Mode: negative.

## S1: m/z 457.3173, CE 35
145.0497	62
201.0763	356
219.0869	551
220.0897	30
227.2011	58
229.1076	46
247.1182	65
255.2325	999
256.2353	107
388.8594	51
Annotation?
Tentative composition C25H45O7-. Estimated probability 0.68.
Peaks:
- m/z 255.2325 C16H31O2-
- m/z 247.1182 C11H19O6-
- m/z 229.1076 C11H17O5-
- m/z 227.2011 C14H27O2-
- m/z 219.0869 C9H15O6-
- m/z 201.0763 C9H13O5-
- m/z 145.0497 C6H9O4-

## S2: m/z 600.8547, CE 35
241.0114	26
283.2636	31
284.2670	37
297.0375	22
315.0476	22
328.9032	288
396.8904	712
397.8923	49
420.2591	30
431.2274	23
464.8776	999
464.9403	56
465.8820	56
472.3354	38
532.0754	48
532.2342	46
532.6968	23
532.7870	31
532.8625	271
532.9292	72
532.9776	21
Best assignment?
Reads as inorganic or metal-containing ion. Estimated probability 0.80.

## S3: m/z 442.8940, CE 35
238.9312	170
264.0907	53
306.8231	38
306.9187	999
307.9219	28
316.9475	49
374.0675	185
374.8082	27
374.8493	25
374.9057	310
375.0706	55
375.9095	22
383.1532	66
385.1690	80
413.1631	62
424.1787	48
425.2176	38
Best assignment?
Reads as inorganic or metal-containing ion. Estimated probability 0.80.
